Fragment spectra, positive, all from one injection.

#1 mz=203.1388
strong (>30%): 203.1383 [precursor] 86.0963 [C5H12N+] 157.1341 [C8H17N2O+ (CH2O2 lost)]
medium (5-30%): 132.1015 [C6H14NO2+ (C3H5NO lost)] 185.1285 [C9H17N2O2+ (H2O lost)]
weak (<5%): 87.1004 98.0972 [C6H12N+] 131.9767 175.1191 100.0735 185.0994 158.1121 112.0847 188.0385 97.9690 148.9790 190.0199 105.0322 133.1062 199.1836 201.1214 185.0089 130.0470 138.0513 160.9678 185.0354 85.8923 110.0228 158.1428 187.0517 143.1180 144.0646 156.0991
Identity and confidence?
Likely formula C9H18N2O3 ([M+H]+, ion C9H19N2O3+). Confidence 0.84. Elutes at 0.7 min.
Structure candidates for C9H18N2O3 [M+H]+, most likely first: 0.37 H-Beta-Ala-Leu-OH, CC(C)CC(NC(=O)CCN)C(=O)O; 0.15 Ala-Ile, CCC(C)C(NC(=O)C(C)N)C(=O)O; 0.10 Ala-Leu, CC(C)CC(NC(=O)C(C)N)C(=O)O; 0.38 other

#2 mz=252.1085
strong (>30%): 136.0621 [C5H6N5+] 137.0462 [C5H5N4O+]
medium (5-30%): 182.0794 86.0969 147.1150 106.0511 [C3H8NO3+] 141.1036 [C7H13N2O+] 183.0967 227.9947 209.9878 120.0760 [C3H10N3O2+] 87.0899 207.0244 130.0743 239.0189 136.0363 119.0179 223.0586 235.1198 159.0447 217.0935 102.0584 121.0836 165.0927 179.0291 223.0195 200.1339 155.1145 182.0455 186.9379 187.0140 194.1083 215.1509 242.1333 137.0218 235.1520
Best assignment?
Likely formula C10H13N5O3 ([M+H]+, ion C10H14N5O3+). This scan alone may not settle the call. Confidence 0.84. Elutes at 0.8 min.
Structure candidates for C10H13N5O3 [M+H]+, most likely first: 0.23 cordycepin, Nc1ncnc2c1ncn2C1OC(CO)CC1O; 0.08 5'-deoxyadenosine, CC1OC(n2cnc3c(N)ncnc32)C(O)C1O; 0.05 Oxetanocin A, Nc1ncnc2c1ncn2C1OC(CO)C1CO; 0.03 Nc1ncnc2c1ncn2C1OCC(CO)C1O; 0.61 other

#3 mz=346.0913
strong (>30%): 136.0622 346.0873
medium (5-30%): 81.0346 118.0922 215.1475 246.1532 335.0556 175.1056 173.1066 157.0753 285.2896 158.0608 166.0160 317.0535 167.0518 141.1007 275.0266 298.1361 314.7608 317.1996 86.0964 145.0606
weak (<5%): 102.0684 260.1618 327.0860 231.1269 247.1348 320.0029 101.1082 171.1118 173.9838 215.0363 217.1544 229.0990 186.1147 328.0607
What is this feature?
Small ions: 86.0964 C5H12N+, 81.0346 C5H5O+. No formula scored well. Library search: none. Elutes at 1.0 min.

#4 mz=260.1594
strong (>30%): 243.1329 [C11H19N2O4+ (NH3 lost)] 197.1293 [C10H17N2O2+ (CH5NO2 lost)] 242.1520 [C11H20N3O3+ (H2O lost)] 260.1620 [precursor]
medium (5-30%): 83.0604 [C4H7N2+] 132.1043 249.0925 84.0512 171.1145 244.1270 227.1231 232.0448 143.0771 245.1098 115.0851 129.1035 [C6H13N2O+] 215.1300 157.1351 184.0206 215.0520 145.0988 213.0118 243.0437 114.0649 [C4H8N3O+] 206.0380 113.0422 185.1581 244.0532 251.0622 143.1144 186.9848 228.0663
weak (<5%): 127.0478 185.1327
Which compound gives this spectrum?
Best ion formula, uncertain: C11H22N3O4+. Class: Carboxylic acids and derivatives. Confidence 0.62. Elutes at 1.1 min.

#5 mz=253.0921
strong (>30%): 137.0462 [C5H5N4O+]
medium (5-30%): 138.0485 117.0507 217.0629 229.9543 138.0667 [C6H8N3O+] 186.0334 139.0464 203.8642 207.1110 129.1021 234.9651 217.1442 220.1069 141.0705 174.0995 238.0364 209.1049 [C9H13N4O2+ (CO2 lost)]
Which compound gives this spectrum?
[M+H]+ of C10H12N4O4; a weak lead is Deoxyinosine, O=c1[nH]cnc2c1ncn2C1CC(O)C(CO)O1 or something close to it. Confidence 0.63. Elutes at 1.2 min.
Structure candidates for C10H12N4O4 [M+H]+, most likely first: 0.43 Deoxyinosine, O=c1[nH]cnc2c1ncn2C1CC(O)C(CO)O1; 0.57 other

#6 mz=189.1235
strong (>30%): 189.1251 [precursor] 143.1172 [C7H15N2O+ (CH2O2 lost)] 132.1023 [C6H14NO2+ (C2H3NO lost)] 86.0970 [C5H12N+]
medium (5-30%): 171.1109 130.0847 166.0405 147.1159 87.0991 133.1153 109.0675 141.9673 166.1283 104.0700 [C4H10NO2+ (C4H7NO lost)] 158.0464 144.1211 171.0441 88.0418 104.0510 135.0449
weak (<5%): 129.0824 183.0090 113.9651 132.0638 148.9994 175.0618 120.0838 131.0379 113.0327 142.0320 172.1131 187.0474 120.9805
Annotation?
Likely formula C8H16N2O3 ([M+H]+, ion C8H17N2O3+). Class: Carboxylic acids and derivatives. This scan alone may not settle the call. Confidence 0.93. Elutes at 1.3 min.
Structure candidates for C8H16N2O3 [M+H]+, most likely first: 0.15 Gly-Ile, CCC(C)C(NC(=O)CN)C(=O)O; 0.85 other

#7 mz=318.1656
strong (>30%): 173.0936 [C7H13N2O3+] 86.0968 [C5H12N+] 318.1643 [precursor] 199.1437 [C10H19N2O2+] 173.1280 [C8H17N2O2+] 183.1127 [C9H15N2O2+] 130.0882 158.0896 300.1599 201.1221 [C9H17N2O3+] 229.1197 [C10H17N2O4+ (C3H7NO2 lost)] 118.0860 [C5H12NO2+] 175.1048 155.1184 [C8H15N2O+] 102.0541 [C4H8NO2+]
medium (5-30%): 201.0859 [C8H13N2O4+] 203.0972 186.0758 [C8H12NO4+] 84.0795 99.0579 185.1644 [C10H21N2O+] 143.1176 [C7H15N2O+] 219.1400 243.1322 [C11H19N2O4+ (C2H5NO2 lost)] 284.1283 86.0794 161.0946 141.0659 [C6H9N2O2+] 171.1488 [C9H19N2O+] 213.1191 273.1492 110.0721 [C5H8N3+] 187.1115 200.1348 308.1669 147.1118 [C6H15N2O2+]
What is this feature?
Best ion formula, uncertain: C13H24N3O6+. Confidence 0.60. Elutes at 1.3 min.

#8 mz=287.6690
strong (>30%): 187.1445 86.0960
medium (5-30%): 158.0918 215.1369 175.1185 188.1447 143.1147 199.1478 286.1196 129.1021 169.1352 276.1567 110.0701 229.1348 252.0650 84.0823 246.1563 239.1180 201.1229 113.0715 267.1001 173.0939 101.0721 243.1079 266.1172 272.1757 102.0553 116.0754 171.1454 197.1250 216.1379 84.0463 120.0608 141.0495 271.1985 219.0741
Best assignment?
Small ions: 86.0960 C5H12N+. Commonly read as 86.0960 (leucine or isoleucine immonium), though other structures fit. No formula scored well. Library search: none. Elutes at 1.3 min.

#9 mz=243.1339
strong (>30%): 127.0501 [C5H7N2O2+] 243.1338 [precursor] 156.0789 197.1265 147.1104 117.0554 [C5H9O3+]
medium (5-30%): 110.0732 147.0760 [C5H11N2O3+ (C6H8O lost)] 142.0229 187.1438 [C9H19N2O2+ (C2O2 lost)] 163.0811 113.0650 127.0253 81.0321 114.0684 84.0815 [C5H10N+] 211.1076 [C10H15N2O3+ (CH4O lost)] 225.0431 129.1026 [C6H13N2O+] 175.8620 86.0956 [C5H12N+] 101.0719 [C4H9N2O+] 217.0638 104.0562 124.0336 137.0768 169.1341 [C9H17N2O+ (C2H2O3 lost)] 225.1665 185.1044 113.0818 187.1048 120.0811 [C8H10N+] 128.0586 201.0490 207.0382 116.0610
Best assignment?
Best ion formula, uncertain: C11H19N2O4+. Confidence 0.63. Elutes at 1.4 min.

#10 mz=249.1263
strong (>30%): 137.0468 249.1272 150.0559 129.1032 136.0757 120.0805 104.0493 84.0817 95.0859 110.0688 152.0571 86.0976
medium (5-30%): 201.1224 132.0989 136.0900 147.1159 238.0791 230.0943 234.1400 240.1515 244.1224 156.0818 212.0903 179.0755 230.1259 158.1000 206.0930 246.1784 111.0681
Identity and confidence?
Best ion formula, uncertain: C10H21N2O3S+. This spectrum alone may not be enough to confirm it. Elutes at 1.4 min.

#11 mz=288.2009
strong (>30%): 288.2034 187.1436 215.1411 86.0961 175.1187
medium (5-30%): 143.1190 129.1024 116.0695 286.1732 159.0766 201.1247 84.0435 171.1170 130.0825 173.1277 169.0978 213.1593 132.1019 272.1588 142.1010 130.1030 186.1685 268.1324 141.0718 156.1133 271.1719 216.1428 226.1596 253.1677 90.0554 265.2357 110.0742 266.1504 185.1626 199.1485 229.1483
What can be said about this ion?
Small ions: 90.0554 C3H8NO2+, 86.0961 C5H12N+. Commonly read as 86.0961 (leucine or isoleucine immonium), though other structures fit. No formula scored well. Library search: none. Elutes at 1.4 min.

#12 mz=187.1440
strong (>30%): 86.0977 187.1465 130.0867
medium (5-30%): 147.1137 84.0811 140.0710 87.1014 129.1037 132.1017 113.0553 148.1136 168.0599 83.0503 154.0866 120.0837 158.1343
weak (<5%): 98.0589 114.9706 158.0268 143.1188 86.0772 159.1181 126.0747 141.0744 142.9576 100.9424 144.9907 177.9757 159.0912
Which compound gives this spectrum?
Candidate ion formulas, none certain: C9H19N2O2+ (58% of fragment height). Top candidate: [M+H]+ of C9H18N2O2. Assuming C9H19N2O2+: fragment formulas: 147.1137 C6H15N2O2+, 143.1188 C7H15N2O+, 132.1017 C6H14NO2+, 130.0867 C6H12NO2+, 129.1037 C6H13N2O+, 98.0589 C5H8NO+, 86.0977 C5H12N+, 84.0811 C5H10N+, 83.0503 C5H7O+. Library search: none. Elutes at 1.4 min.

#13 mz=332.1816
strong (>30%): 86.0969 [C5H12N+] 332.1814 [precursor] 215.1395 [C10H19N2O3+] 197.1286 [C10H17N2O2+] 185.1309 187.1452 [C9H19N2O2+] 148.0607 [C5H10NO4+] 243.1351 [C11H19N2O4+ (C3H7NO2 lost)] 157.1324 [C8H17N2O+] 313.1891 330.1840
medium (5-30%): 214.1202 314.1877 219.1012 [C13H15O3+] 189.1257 201.0862 [C8H13N2O4+] 330.1573 186.1290 [C13H16N+] 143.0826 [C6H11N2O2+] 213.1584 [C11H21N2O2+] 330.6679 242.1523 90.0555 [C3H8NO2+] 225.1226 [C11H17N2O3+] 217.1565 [C10H21N2O3+] 116.0669 203.0665 [C7H11N2O5+] 129.1014 [C6H13N2O+] 175.0706 [C6H11N2O4+] 87.0564 [C3H7N2O+] 84.0454 [C4H6NO+] 161.0934 [C6H13N2O3+] 261.1495 315.1114 84.0779 216.1350 [C9H18N3O3+]
Best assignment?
Likely formula C14H25N3O6 ([M+H]+, ion C14H26N3O6+). This scan alone may not settle the call. Confidence 0.92. Elutes at 1.4 min.
Structure candidates for C14H25N3O6 [M+H]+, most likely first: 0.07 Glu-Ala-Leu, CC(C)CC(NC(=O)C(C)NC(=O)C(N)CCC(=O)O)C(=O)O; 0.04 Glu-Ala-Ile, CCC(C)C(NC(=O)C(C)NC(=O)C(N)CCC(=O)O)C(=O)O; 0.89 other

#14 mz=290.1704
strong (>30%): 159.0772 [C6H11N2O3+] 131.0815 [C5H11N2O2+] 132.1027 [C6H14NO2+] 86.0968 [C5H12N+]
medium (5-30%): 290.1703 [precursor] 84.0819 [C5H10N+] 288.1771 129.1040 130.0877 [C6H12NO2+] 147.1140 [C6H15N2O2+] 201.1237 [C9H17N2O3+ (C3H7NO2 lost)] 191.1186 [C11H15N2O+ (CH9NO4 lost)] 120.0806 [C8H10N+] 283.1613 288.1606 217.0996 203.1462 272.1604 [C12H22N3O4+ (H2O lost)] 157.1315 258.1469 [C11H20N3O4+ (CH4O lost)] 88.0376 102.0543 [C4H8NO2+] 177.0883 [C6H13N2O4+] 226.1598 259.1456 233.1507 [C10H21N2O4+ (C2H3NO lost)] 274.1547 198.1119 [C10H16NO3+ (C2H8N2O2 lost)] 273.0975 160.0795 142.1087 215.1420 234.1524 199.0859 90.0535 156.0792
Annotation?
Likely formula C12H23N3O5 ([M+H]+, ion C12H24N3O5+). Confidence 0.75. Elutes at 1.5 min.
Structure candidates for C12H23N3O5 [M+H]+, most likely first: 0.10 Ile-Ser-Ala, CCC(C)C(N)C(=O)NC(CO)C(=O)NC(C)C(=O)O; 0.07 Ala-Ser-Ile, CCC(C)C(NC(=O)C(CO)NC(=O)C(C)N)C(=O)O; 0.06 Ser-Ala-Ile, CCC(C)C(NC(=O)C(C)NC(=O)C(N)CO)C(=O)O; 0.06 Ser-Ala-Leu, CC(C)CC(NC(=O)C(C)NC(=O)C(N)CO)C(=O)O; 0.71 other

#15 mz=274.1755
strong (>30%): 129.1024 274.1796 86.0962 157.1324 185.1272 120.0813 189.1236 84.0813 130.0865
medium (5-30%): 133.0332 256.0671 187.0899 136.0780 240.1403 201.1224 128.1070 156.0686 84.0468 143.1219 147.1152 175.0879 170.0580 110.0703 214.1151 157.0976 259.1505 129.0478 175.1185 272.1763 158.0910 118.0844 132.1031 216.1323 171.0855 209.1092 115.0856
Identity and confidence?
Small ions: 132.1031 C6H14NO2+, 115.0856 C5H11N2O+, 86.0962 C5H12N+, 84.0813 C5H10N+. Commonly read as 86.0962 (leucine or isoleucine immonium), 84.0813 (lysine or pipecolate immonium), though other structures fit. Candidate ion formulas, none certain: C12H24N3O4+ (67% of fragment height). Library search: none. Elutes at 1.5 min.

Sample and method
Organism or sample type: Mus musculus
MS platform: Bruker impact HD (Q-TOF)
Study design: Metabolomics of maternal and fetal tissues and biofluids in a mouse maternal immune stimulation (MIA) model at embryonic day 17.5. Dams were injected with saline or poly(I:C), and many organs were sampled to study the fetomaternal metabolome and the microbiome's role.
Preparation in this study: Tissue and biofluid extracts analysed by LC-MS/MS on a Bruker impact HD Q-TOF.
Time: embryonic day 17.5
Treatment: poly(I:C) (maternal immune stimulation)
Study: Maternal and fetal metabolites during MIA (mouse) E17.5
